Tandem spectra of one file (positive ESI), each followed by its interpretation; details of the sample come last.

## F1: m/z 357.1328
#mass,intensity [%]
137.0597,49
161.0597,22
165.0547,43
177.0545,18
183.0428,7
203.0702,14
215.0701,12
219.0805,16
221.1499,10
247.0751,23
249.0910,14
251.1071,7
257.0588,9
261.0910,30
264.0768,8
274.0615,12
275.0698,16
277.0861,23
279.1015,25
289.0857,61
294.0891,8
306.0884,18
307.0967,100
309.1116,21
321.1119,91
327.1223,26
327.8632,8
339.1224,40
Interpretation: Tentatively Balanophonin, COc1cc(C2Oc3c(OC)cc(C=CC=O)cc3C2CO)ccc1O or a related isomer (C20H20O6, [M+H]+). (p = 0.51). Observed at 10.4 min.
Chance of each structure for C20H20O6 [M+H]+: Balanophonin, COc1cc(C2Oc3c(OC)cc(C=CC=O)cc3C2CO)ccc1O (0.43); COc1cc2c(cc1O)-c1c(OC)cc(C=CC=O)cc1C(CO)C2O (0.04); something else (0.53)
Annotated peaks: 137.0597: C8H9O2+; 161.0597: C10H9O2+; 165.0547: C9H9O3+; 177.0545: C10H9O3+; 203.0702: C12H11O3+; 215.0701: C13H11O3+; 219.0805: C16H11O+; 249.0910: C17H13O2+; 251.1071: C17H15O2+; 261.0910: C18H13O2+; 277.0861: C18H13O3+; 279.1015: C18H15O3+; 307.0967: C19H15O4+

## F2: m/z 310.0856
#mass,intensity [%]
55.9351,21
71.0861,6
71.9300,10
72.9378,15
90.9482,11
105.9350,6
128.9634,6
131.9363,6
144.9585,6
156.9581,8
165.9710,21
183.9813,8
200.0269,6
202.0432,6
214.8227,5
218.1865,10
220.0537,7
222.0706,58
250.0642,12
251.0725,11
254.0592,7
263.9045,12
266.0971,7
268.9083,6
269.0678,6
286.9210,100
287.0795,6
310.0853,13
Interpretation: Best ion formula, uncertain: C13H16N3O4S+. Much of the strong signal is not assigned to this ion. Observed at 10.4 min.

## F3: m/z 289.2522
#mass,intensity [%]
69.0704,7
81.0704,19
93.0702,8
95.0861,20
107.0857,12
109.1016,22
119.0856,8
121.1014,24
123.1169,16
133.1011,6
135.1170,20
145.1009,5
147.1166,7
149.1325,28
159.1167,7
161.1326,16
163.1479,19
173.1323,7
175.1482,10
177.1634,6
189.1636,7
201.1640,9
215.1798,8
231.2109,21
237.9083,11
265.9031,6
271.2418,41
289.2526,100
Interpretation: Ion formula C20H33O+; adduct and structure open. (p = 1.00). Observed at 10.5 min.
Annotated peaks: 69.0704: C5H9+; 81.0704: C6H9+; 93.0702: C7H9+; 95.0861: C7H11+; 107.0857: C8H11+; 109.1016: C8H13+; 119.0856: C9H11+; 121.1014: C9H13+; 123.1169: C9H15+; 133.1011: C10H13+; 135.1170: C10H15+; 145.1009: C11H13+; 147.1166: C11H15+; 149.1325: C11H17+; 159.1167: C12H15+; 161.1326: C12H17+; 163.1479: C12H19+; 173.1323: C13H17+; 175.1482: C13H19+; 177.1634: C13H21+; 189.1636: C14H21+; 201.1640: C15H21+; 215.1798: C16H23+; 231.2109: C17H27+; 289.2526: C20H33O+ precursor

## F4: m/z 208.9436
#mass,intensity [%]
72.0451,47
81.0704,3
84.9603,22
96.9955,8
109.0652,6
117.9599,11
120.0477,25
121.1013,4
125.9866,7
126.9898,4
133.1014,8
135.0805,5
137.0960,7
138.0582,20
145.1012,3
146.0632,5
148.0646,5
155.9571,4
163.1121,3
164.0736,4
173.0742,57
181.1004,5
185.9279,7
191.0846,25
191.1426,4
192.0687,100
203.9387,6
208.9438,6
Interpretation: No annotation. Observed at 10.4 min.

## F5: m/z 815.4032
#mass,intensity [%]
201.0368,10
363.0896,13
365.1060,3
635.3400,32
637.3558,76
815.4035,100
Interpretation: Tentatively Lyciumoside II, C=CC(C)(CCC=C(C)CCC=C(C)CCC=C(C)COC1OC(CO)C(O)C(O)C1OC1OC(CO)C(O)C(O)C1O)OC1OC(CO)C(O)C(O)C1O or a related isomer (C38H64O17, [M+Na]+). This ion alone may not settle the call. (p = 0.66). Observed at 10.6 min.
Annotated peaks: 201.0368: C6H10NaO6+; 363.0896: C12H20NaO11+; 635.3400: C32H52NaO11+; 637.3558: C32H54NaO11+; 815.4035: C38H64NaO17+ precursor

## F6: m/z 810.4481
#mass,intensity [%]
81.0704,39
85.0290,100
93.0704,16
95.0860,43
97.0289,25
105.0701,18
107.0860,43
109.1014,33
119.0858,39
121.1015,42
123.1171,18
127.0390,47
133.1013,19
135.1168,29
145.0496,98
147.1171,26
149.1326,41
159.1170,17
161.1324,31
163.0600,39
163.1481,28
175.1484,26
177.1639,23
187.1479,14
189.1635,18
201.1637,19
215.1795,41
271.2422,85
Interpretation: Likely Lyciumoside II, C=CC(C)(CCC=C(C)CCC=C(C)CCC=C(C)COC1OC(CO)C(O)C(O)C1OC1OC(CO)C(O)C(O)C1O)OC1OC(CO)C(O)C(O)C1O or a close isomer (C38H64O17, [M+NH4]+). Likely class: Prenol lipids. (p = 0.71). Observed at 10.6 min.
Annotated peaks: 81.0704: C6H9+; 85.0290: C4H5O2+; 93.0704: C7H9+; 95.0860: C7H11+; 97.0289: C5H5O2+; 105.0701: C8H9+; 107.0860: C8H11+; 109.1014: C8H13+; 119.0858: C9H11+; 121.1015: C9H13+; 123.1171: C9H15+; 127.0390: C6H7O3+; 133.1013: C10H13+; 135.1168: C10H15+; 145.0496: C6H9O4+; 147.1171: C11H15+; 149.1326: C11H17+; 159.1170: C12H15+; 161.1324: C12H17+; 163.0600: C6H11O5+; 163.1481: C12H19+; 175.1484: C13H19+; 177.1639: C13H21+; 187.1479: C14H19+; 189.1635: C14H21+; 201.1637: C15H21+; 215.1795: C16H23+; 271.2422: C20H31+

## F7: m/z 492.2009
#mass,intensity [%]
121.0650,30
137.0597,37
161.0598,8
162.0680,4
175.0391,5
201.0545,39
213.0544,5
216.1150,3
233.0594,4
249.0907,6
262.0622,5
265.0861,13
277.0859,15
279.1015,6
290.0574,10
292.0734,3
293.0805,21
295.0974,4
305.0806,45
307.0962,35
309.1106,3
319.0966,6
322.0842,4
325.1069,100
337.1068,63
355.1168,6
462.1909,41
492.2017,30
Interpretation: Tentatively COc1cc(C2Oc3c(OC)cc(C=CC(=O)NCCc4ccc(O)cc4)cc3C2CO)ccc1O (C28H29NO7, [M+H]+). (p = 0.54). Observed at 10.5 min.
Chance of each structure for C28H29NO7 [M+H]+: COc1cc(C2Oc3c(OC)cc(C=CC(=O)NCCc4ccc(O)cc4)cc3C2CO)ccc1O (0.54); something else (0.46)
Annotated peaks: 121.0650: C8H9O+; 137.0597: C8H9O2+; 161.0598: C10H9O2+; 175.0391: C10H7O3+; 201.0545: C12H9O3+; 213.0544: C13H9O3+; 233.0594: C16H9O2+; 265.0861: C17H13O3+; 277.0859: C18H13O3+; 279.1015: C18H15O3+; 290.0574: C18H10O4+•; 319.0966: C20H15O4+; 325.1069: C19H17O5+; 462.1909: C27H28NO6+; 492.2017: C28H30NO7+ precursor

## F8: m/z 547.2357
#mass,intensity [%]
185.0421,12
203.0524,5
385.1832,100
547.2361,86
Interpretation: Best ion formula, uncertain: C23H40NaO13+. (p = 0.81). Observed at 10.6 min.
Annotated peaks: 185.0421: C6H10NaO5+; 203.0524: C6H12NaO6+; 385.1832: C17H30NaO8+; 547.2361: C23H40NaO13+ precursor

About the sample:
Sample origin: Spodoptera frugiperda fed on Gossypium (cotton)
MS platform: Q Exactive
Preparation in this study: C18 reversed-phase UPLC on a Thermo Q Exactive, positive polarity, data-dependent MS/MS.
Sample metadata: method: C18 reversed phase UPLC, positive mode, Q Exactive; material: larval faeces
Study: Massive Cotton pos gutcontent faeces
